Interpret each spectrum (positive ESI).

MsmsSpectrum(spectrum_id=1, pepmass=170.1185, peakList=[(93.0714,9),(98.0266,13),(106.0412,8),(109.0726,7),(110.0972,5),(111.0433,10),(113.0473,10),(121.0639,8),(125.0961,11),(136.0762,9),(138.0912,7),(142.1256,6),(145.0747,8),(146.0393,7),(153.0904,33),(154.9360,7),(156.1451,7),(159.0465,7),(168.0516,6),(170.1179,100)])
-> Losses from the precursor: CH4O to 138.0912, CH3NO to 125.0961, C2H4O2 to 110.0972. Best ion formula, uncertain: C9H16NO2+. Eluted at 3.8 min.
Ranked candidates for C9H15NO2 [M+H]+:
7% methyl 7-aminospiro[2.4]heptane-2-carboxylate, COC(=O)C1CC12CCCC2N
4% methyl (4S,5S)-5-amino-4-methylcyclohexene-1-carboxylate, COC(=O)C1=CCC(C)C(N)C1
4% methyl 4-aminobicyclo[4.1.0]heptane-1-carboxylate, COC(=O)C12CCC(N)CC1C2
3% COC(=O)C12CCC(N)C1CC2
82% other

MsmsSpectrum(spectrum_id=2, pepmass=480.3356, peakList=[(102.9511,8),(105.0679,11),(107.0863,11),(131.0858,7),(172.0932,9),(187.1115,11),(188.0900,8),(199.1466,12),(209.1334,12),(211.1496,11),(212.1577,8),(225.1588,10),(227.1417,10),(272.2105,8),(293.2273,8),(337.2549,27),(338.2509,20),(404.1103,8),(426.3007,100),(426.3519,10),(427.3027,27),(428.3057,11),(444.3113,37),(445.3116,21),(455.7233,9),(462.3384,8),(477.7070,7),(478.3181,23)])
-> Losses from the precursor: 2 H2O to 444.3113, 3 H2O to 426.3007. Likely Ala-CA, CC(NC(=O)CCC(C)C1CCC2C3C(O)CC4CC(O)CCC4(C)C3CC(O)C12C)C(=O)O or a close isomer (C27H45NO6, [M+H]+). Class: Steroids and steroid derivatives. Eluted at 4.4 min.

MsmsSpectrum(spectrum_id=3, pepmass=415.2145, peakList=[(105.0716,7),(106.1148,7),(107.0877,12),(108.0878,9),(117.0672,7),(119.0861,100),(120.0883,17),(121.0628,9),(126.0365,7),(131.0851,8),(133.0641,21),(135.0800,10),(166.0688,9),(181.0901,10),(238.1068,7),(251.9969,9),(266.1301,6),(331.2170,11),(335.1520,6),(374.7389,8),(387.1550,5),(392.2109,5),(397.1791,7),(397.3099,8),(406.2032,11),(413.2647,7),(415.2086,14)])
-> Best ion formula, uncertain: C24H31O6+. Eluted at 5.0 min.

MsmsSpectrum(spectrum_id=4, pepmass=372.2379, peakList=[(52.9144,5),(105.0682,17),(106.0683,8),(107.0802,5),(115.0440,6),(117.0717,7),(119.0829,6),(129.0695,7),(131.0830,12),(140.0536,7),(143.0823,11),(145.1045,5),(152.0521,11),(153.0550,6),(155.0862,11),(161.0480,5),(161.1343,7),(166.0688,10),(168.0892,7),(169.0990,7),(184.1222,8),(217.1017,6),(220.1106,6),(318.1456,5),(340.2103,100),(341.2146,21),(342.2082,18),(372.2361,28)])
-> Losses from the precursor: CH4O to 340.2103. Best ion formula, uncertain: C23H34NOS+. Eluted at 5.7 min.
Ranked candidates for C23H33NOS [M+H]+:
48% C=CCC(CCC(C)=CC=CCCC=Cc1csc(C2CC2C)n1)OC
52% other

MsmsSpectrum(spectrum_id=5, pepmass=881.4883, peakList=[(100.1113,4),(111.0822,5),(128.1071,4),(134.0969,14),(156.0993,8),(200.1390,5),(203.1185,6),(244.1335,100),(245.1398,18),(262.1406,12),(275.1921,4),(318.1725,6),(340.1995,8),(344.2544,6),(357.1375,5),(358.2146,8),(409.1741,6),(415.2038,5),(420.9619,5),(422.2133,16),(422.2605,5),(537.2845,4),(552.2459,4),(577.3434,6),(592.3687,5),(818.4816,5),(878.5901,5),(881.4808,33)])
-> Tentatively Carriebowmide, CCCC1NC(=O)C(C)NC(=O)C(CC(C)C)N(C)C(=O)C(Cc2ccccc2)NC(=O)C(CC[S+](C)[O-])NC(=O)C(Cc2ccccc2)N(C)C(=O)C(C(C)C)OC(=O)C1C or a related isomer (C46H68N6O9S, [M+H]+). Class: Peptidomimetics. Eluted at 5.8 min.
Ranked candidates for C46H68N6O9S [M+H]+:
41% Carriebowmide, CCCC1NC(=O)C(C)NC(=O)C(CC(C)C)N(C)C(=O)C(Cc2ccccc2)NC(=O)C(CC[S+](C)[O-])NC(=O)C(Cc2ccccc2)N(C)C(=O)C(C(C)C)OC(=O)C1C
59% other

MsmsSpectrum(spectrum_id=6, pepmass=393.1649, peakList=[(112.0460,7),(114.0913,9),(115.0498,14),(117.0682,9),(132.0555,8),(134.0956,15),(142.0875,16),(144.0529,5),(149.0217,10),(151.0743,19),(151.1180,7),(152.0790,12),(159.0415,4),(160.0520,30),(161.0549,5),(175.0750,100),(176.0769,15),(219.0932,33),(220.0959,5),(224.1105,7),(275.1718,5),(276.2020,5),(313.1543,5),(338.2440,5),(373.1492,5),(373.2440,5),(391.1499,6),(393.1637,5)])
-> Best ion formula, uncertain: C23H25N2O2S+. Eluted at 6.0 min.

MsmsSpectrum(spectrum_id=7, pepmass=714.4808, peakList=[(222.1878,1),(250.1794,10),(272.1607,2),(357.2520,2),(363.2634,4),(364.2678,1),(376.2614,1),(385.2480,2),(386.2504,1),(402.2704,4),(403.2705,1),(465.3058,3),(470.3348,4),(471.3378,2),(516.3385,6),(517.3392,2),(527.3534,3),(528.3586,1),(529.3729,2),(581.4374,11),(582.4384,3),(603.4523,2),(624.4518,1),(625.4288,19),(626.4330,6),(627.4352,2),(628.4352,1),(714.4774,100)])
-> Best ion formula, uncertain: C37H65N5NaO7+. Another ion of the same compound would help confirm this. Eluted at 6.2 min.

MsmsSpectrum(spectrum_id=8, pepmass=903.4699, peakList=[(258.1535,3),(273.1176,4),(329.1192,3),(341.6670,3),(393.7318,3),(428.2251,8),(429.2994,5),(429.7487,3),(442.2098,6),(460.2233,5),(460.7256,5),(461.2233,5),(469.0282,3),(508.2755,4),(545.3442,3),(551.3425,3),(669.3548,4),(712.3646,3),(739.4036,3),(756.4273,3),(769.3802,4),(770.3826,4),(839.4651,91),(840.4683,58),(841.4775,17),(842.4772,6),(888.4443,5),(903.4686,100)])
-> Likely formula C46H68N6O9S ([M+Na]+, ion C46H68N6NaO9S+). Eluted at 6.3 min.
Ranked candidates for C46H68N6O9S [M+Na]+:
37% Carriebowmide, CCCC1NC(=O)C(C)NC(=O)C(CC(C)C)N(C)C(=O)C(Cc2ccccc2)NC(=O)C(CC[S+](C)[O-])NC(=O)C(Cc2ccccc2)N(C)C(=O)C(C(C)C)OC(=O)C1C
63% other

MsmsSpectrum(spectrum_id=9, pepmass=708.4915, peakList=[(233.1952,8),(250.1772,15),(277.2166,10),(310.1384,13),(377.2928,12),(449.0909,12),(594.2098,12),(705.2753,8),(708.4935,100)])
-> Composition C36H70NO12+; not identified further. This scan alone may not settle the call. Eluted at 6.8 min.

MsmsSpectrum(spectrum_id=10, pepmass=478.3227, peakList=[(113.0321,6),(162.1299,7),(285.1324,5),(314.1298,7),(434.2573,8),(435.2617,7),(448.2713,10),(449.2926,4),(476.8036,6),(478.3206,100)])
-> [M+H]+ of C33H39N3; best candidate, uncertain: CCN=C1C=CC(=C(c2ccc(N(CC)CC)cc2)c2ccc(N(CC)CC)cc2)c2ccccc21. Eluted at 6.9 min.

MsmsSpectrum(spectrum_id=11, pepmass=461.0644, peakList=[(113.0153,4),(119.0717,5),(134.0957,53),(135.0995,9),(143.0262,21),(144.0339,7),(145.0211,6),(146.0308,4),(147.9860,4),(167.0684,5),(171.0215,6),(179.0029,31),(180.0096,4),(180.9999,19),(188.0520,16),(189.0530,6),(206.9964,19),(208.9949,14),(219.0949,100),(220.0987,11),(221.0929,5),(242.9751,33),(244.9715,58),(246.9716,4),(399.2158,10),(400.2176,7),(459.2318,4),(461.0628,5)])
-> Likely Barbamide, COC(=CC(=O)N(C)C(Cc1ccccc1)c1nccs1)CC(C)C(Cl)(Cl)Cl (C20H23Cl3N2O2S, [M+H]+). Eluted at 6.9 min.
Ranked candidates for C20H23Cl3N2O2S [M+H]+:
74% Barbamide, COC(=CC(=O)N(C)C(Cc1ccccc1)c1nccs1)CC(C)C(Cl)(Cl)Cl
26% other

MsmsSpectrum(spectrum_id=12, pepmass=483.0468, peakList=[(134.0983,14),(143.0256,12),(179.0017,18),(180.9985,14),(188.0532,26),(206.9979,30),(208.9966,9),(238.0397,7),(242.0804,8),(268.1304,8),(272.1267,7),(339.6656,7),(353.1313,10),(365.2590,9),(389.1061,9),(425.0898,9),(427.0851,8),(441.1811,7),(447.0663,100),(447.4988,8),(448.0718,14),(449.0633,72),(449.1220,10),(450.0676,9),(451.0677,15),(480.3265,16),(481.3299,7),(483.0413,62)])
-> Losses from the precursor: HCl to 447.0663. [M+Na]+ of C20H23Cl3N2O2S; best candidate, uncertain: Barbamide, COC(=CC(=O)N(C)C(Cc1ccccc1)c1nccs1)CC(C)C(Cl)(Cl)Cl. Eluted at 7.4 min.
Ranked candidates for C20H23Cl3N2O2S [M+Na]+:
59% Barbamide, COC(=CC(=O)N(C)C(Cc1ccccc1)c1nccs1)CC(C)C(Cl)(Cl)Cl
41% other

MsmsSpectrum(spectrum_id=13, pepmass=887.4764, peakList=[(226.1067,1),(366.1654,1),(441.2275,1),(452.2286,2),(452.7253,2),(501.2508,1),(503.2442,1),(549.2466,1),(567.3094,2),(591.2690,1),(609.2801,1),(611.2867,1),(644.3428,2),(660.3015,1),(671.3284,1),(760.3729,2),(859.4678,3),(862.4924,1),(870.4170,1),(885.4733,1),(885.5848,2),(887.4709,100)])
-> Best ion formula, uncertain: C46H68N6NaO8S+. Another ion of the same compound would help confirm this. Eluted at 8.2 min.

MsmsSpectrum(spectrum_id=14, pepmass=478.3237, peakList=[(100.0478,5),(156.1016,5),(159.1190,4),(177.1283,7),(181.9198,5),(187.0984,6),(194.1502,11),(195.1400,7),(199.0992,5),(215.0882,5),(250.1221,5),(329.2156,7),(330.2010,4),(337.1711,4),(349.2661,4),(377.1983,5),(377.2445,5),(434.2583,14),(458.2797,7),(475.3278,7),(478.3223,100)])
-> Best ion formula, uncertain: C33H40N3+. This scan alone may not settle the call. Eluted at 8.3 min.

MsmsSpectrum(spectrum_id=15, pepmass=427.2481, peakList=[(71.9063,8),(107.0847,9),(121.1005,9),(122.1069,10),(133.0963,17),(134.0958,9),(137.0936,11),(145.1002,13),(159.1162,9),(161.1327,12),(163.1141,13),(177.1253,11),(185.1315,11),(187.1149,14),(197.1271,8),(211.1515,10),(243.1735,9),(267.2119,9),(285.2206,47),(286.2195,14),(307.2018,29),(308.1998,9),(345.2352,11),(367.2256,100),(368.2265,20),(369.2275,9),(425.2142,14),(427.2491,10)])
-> Losses from the precursor: C2H4O2 to 367.2256. Best ion formula, uncertain: C24H36NaO5+. This scan alone may not settle the call. Eluted at 8.6 min.

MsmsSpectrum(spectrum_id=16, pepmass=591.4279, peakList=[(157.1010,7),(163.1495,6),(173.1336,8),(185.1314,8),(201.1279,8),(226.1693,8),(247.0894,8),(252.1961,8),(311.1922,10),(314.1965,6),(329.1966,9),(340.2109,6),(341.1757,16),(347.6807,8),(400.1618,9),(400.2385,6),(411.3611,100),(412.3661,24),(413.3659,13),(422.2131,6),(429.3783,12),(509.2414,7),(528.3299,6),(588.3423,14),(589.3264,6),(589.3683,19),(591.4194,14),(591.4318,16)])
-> Losses from the precursor: C6H10O5 to 429.3783, C6H12O6 to 411.3611. Tentatively CCC(CCC(C)C1CCC2C3C(=O)C=C4CC(OC5OC(CO)C(O)C(O)C5O)CCC4(C)C3CCC12C)C(C)C or a related isomer (C35H58O7, [M+H]+). Class: Steroids and steroid derivatives. This scan alone may not settle the call. Eluted at 9.2 min.
Ranked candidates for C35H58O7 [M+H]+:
53% CCC(CCC(C)C1CCC2C3C(=O)C=C4CC(OC5OC(CO)C(O)C(O)C5O)CCC4(C)C3CCC12C)C(C)C
47% other

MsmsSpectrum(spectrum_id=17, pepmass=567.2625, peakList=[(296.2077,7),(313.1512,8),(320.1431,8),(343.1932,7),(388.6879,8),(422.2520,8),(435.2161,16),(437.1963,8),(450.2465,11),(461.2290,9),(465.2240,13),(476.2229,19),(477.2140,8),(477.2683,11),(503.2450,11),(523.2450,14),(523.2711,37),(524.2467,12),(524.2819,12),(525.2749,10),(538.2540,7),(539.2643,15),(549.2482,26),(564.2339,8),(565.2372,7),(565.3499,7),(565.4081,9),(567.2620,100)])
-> Losses from the precursor: H2O to 549.2482, CO to 539.2643, CO2 to 523.2711, C5H8O4 to 435.2161. Likely formula C33H34N4O5 ([M+H]+, ion C33H35N4O5+). Class: Tetrapyrroles and derivatives. This scan alone may not settle the call. Eluted at 9.3 min.

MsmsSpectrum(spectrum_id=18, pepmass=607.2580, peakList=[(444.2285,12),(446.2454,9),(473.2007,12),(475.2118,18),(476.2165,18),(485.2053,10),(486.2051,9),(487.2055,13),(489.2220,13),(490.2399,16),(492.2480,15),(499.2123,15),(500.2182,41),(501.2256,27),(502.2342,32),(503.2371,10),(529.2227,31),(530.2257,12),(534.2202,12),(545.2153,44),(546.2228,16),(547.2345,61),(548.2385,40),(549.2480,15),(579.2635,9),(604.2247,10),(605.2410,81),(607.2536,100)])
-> Losses from the precursor: CO to 579.2635, C2H4O2 to 547.2345, C5H8O4 to 475.2118. Best ion formula, uncertain: C32H40NaO10+. Eluted at 9.6 min.

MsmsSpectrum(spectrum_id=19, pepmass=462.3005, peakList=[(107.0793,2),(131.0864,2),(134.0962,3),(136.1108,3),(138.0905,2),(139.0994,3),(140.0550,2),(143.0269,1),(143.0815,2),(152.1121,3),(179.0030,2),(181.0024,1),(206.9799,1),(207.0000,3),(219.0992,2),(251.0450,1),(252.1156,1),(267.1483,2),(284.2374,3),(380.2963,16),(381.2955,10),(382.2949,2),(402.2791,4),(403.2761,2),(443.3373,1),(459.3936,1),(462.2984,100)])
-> Losses from the precursor: C2H4O2 to 402.2791. Best ion formula, uncertain: C28H41NNaO3+. Another ion of the same compound would help confirm this. Eluted at 9.8 min.

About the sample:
Sample origin: Cyanobacteria
Mass spectrometer: maXis
Preparation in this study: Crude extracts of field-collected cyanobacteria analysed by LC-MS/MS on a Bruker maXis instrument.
Method: maXis LC-MS/MS
Material: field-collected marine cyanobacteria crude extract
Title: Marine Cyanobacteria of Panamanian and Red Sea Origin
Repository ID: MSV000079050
